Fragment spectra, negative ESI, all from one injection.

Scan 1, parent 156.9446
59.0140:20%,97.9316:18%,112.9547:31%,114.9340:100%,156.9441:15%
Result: Likely nickel adduct ion: NiC5H2NNa-. Confidence 0.86. The spectrum may be mixed. tR 22 s. CE 40.

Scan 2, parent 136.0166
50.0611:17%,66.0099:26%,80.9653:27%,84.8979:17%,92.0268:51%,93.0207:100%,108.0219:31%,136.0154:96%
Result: Precursor loses CO to 108.0219, CO2 to 92.0268. The spectrum may be mixed. tR 27 s. CE 40.

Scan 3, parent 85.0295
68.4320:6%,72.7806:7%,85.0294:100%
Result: Composition C4H5O2-; not identified further. This scan alone may not settle the call. The spectrum may be mixed. tR 28 s. CE 10.

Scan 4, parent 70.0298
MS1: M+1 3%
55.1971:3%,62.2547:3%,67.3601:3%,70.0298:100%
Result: Ion formula probably C3H4NO-. Another ion of the same compound would help confirm this. tR 29 s. CE 40.

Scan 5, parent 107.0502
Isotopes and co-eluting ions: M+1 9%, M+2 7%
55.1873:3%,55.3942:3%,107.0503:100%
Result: Ion formula probably C7H7O-. May be an in-source fragment. tR 32 s. CE 40.

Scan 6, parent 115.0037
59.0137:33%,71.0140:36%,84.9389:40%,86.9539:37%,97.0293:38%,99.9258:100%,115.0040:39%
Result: C4H3O4-; most likely C4H4O4 as [M-H]-. No structure assigned. The spectrum may be mixed. tR 34 s. CE 10.

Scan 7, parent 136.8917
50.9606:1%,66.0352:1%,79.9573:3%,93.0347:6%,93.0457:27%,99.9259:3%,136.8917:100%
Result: No annotation. tR 35 s. CE 40.

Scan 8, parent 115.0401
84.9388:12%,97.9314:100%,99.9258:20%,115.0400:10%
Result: Ion formula probably C5H7O3-. The spectrum may be mixed. tR 36 s. CE 40.

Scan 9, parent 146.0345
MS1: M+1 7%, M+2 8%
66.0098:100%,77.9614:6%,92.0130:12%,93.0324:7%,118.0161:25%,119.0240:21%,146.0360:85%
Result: Ion formula probably C7H4N3O-. Confidence 0.68. tR 37 s. CE 40.

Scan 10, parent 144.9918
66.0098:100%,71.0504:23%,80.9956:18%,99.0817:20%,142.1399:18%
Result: No annotation. The spectrum may be mixed. tR 40 s. CE 40.

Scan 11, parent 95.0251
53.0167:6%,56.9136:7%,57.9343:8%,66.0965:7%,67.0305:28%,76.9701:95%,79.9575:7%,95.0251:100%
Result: Ion formula probably C4H3N2O-. The call may need more than this one scan. The spectrum may be mixed. tR 41 s. CE 40.

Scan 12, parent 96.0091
50.0038:10% = C3N- (CH2O2 lost),68.0144:38% = C3H2NO- (CO lost),77.9698:9%,96.0093:100% = C4H2NO2- (precursor)
Result: Ion formula probably C4H2NO2-. Confidence 0.80. The spectrum may be mixed. tR 48 s. CE 40.

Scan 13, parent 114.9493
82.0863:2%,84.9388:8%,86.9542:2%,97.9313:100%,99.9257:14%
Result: Reads as inorganic or metal-containing ion. Confidence 0.80. The spectrum may be mixed. tR 50 s. CE 40.

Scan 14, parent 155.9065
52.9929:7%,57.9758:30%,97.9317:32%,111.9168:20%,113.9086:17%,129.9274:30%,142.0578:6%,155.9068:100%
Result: Reads as inorganic or metal-containing ion. Confidence 0.80. tR 53 s. CE 40.

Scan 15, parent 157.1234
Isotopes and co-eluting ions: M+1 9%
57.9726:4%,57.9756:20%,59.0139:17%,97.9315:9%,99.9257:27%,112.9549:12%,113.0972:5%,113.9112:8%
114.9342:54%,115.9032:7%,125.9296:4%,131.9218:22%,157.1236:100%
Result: C9H17O2-; most likely C9H18O2 as [M-H]-. No structure assigned. tR 53 s. CE 40.

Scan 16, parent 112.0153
68.0014:35% = C2N2O-•,68.9954:14%,90.9319:9%,110.0363:10%,112.0153:100% = C3H2N3O2- (precursor)
Result: Ion formula probably C3H2N3O2-. Confidence 0.83. The spectrum may be mixed. tR 53 s. CE 40.

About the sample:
Acquired on: Thermo Orbitrap Exploris 120
Run type: pooled QC
Run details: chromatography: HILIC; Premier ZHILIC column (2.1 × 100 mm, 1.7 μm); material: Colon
Data set: In Vivo Metabolic Flux Analysis of Glycolysis and the Pentose Phosphate Pathway Using U-¹³C-Glucose Stable Isotope Tracing
